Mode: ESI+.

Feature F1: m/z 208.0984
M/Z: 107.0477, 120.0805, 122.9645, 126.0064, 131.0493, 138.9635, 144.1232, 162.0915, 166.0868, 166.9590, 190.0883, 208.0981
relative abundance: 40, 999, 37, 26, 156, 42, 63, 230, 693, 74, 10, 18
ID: Likely N-acetylphenylalanine, CC(=O)NC(Cc1ccccc1)C(=O)O (C11H13NO3, [M+H]+). Likely class: Carboxylic acids and derivatives. This scan alone may not settle the call. Confidence 0.72. Retention 3.3 min.
Structure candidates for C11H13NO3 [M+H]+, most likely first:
  N-acetylphenylalanine, CC(=O)NC(Cc1ccccc1)C(=O)O: 0.72
  2-acetamido-2-cyclohepta-2,4,6-trien-1-ylacetic acid, CC(=O)NC(C(=O)O)C1C=CC=CC=C1: 0.04
  something else: 0.24
Assigned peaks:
  208.0981 C11H14NO3+ precursor
  162.0915 C10H12NO+
  131.0493 C9H7O+
  120.0805 C8H10N+ phenylalanine immonium

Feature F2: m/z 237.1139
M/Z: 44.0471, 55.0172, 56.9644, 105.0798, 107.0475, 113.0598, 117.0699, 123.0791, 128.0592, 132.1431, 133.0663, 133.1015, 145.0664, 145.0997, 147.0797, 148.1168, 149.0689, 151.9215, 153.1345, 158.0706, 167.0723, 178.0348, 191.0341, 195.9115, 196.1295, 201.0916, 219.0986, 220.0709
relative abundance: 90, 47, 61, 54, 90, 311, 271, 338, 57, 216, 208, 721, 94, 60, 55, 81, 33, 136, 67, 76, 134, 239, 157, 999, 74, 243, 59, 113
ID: The ion is C13H17O4+. This scan alone may not settle the call. Retention 3.3 min.

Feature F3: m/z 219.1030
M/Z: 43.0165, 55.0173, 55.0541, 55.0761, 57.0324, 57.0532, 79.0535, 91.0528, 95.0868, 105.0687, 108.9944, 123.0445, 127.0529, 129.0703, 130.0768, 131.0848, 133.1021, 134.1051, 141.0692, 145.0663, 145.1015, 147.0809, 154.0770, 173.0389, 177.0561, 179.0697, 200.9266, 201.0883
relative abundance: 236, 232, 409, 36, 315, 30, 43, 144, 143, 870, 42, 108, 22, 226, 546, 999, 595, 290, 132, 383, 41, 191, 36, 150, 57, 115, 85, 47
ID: Best ion formula, uncertain: C13H15O3+. Confidence 0.80. Retention 3.2 min.
Assigned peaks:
  179.0697 C10H11O3+
  147.0809 C10H11O+
  145.1015 C11H13+
  141.0692 C11H9+
  131.0848 C10H11+
  130.0768 C10H10+•
  129.0703 C10H9+
  123.0445 C7H7O2+
  105.0687 C8H9+
  79.0535 C6H7+
  57.0324 C3H5O+
  55.0541 C4H7+
  55.0173 C3H3O+

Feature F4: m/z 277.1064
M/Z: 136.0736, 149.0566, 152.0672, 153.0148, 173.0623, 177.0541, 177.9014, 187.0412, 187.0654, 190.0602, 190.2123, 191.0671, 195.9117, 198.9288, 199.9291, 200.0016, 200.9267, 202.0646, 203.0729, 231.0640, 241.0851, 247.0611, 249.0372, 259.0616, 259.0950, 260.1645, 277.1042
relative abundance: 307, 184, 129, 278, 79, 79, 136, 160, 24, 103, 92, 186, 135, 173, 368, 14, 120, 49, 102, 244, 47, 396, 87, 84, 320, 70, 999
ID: Best ion formula, uncertain: C13H18NaO5+. This scan alone may not settle the call. Retention 3.3 min.

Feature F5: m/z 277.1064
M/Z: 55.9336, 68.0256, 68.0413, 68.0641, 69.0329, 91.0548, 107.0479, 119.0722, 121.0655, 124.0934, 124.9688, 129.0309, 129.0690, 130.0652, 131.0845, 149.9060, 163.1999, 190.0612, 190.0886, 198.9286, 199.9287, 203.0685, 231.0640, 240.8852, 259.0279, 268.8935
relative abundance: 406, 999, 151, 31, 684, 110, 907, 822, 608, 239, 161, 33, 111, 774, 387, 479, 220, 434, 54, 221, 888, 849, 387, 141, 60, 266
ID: The ion is C13H18NaO5+. Another ion of the same compound would help confirm this. Retention 3.3 min.

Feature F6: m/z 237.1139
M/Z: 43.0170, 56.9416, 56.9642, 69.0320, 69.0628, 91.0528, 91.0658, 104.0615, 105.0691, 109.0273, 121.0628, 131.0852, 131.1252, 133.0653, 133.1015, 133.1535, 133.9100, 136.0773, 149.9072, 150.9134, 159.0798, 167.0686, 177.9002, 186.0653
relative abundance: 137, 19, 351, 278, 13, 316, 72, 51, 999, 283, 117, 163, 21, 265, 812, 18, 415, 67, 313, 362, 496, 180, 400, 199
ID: Best ion formula, uncertain: C13H17O4+. Confidence 0.71. Retention 3.3 min.
Assigned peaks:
  159.0798 C11H11O+
  133.1015 C10H13+
  133.0653 C9H9O+
  131.0852 C10H11+
  109.0273 C6H5O2+
  105.0691 C8H9+
  43.0170 C2H3O+

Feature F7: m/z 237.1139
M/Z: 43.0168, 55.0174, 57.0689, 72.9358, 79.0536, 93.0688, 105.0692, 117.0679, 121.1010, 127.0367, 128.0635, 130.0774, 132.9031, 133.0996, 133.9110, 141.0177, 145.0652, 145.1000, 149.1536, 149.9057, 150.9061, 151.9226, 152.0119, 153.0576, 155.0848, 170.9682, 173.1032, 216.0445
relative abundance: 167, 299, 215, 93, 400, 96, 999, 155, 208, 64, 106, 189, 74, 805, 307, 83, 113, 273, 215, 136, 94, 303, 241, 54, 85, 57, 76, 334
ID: Best ion formula, uncertain: C13H17O4+. Confidence 0.85. Retention 3.2 min.
Structure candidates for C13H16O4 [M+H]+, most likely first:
  2-[(2,4,6-trimethylphenyl)methyl]propanedioic acid, Cc1cc(C)c(CC(C(=O)O)C(=O)O)c(C)c1: 0.14
  something else: 0.86
Assigned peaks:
  155.0848 C12H11+
  145.1000 C11H13+
  145.0652 C10H9O+
  141.0177 C6H5O4+
  130.0774 C10H10+•
  121.1010 C9H13+
  105.0692 C8H9+
  93.0688 C7H9+
  79.0536 C6H7+
  57.0689 C4H9+
  55.0174 C3H3O+
  43.0168 C2H3O+

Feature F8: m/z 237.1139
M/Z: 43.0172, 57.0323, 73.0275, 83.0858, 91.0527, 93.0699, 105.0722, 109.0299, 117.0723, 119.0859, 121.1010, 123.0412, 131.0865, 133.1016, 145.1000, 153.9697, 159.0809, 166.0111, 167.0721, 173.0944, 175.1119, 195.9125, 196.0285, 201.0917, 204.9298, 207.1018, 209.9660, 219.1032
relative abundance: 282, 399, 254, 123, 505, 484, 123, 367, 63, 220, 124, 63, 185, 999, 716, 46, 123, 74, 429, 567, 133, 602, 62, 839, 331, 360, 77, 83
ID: The ion is C13H17O4+. This scan alone may not settle the call. Confidence 0.96. Retention 3.2 min.
Assigned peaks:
  207.1018 C12H15O3+
  175.1119 C12H15O+
  159.0809 C11H11O+
  145.1000 C11H13+
  133.1016 C10H13+
  121.1010 C9H13+
  119.0859 C9H11+
  93.0699 C7H9+
  83.0858 C6H11+
  73.0275 C3H5O2+
  57.0323 C3H5O+
  43.0172 C2H3O+

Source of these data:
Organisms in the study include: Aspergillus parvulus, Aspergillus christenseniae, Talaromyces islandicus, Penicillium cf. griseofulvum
MS platform: 6545 Q-TOF LC/MS
Title: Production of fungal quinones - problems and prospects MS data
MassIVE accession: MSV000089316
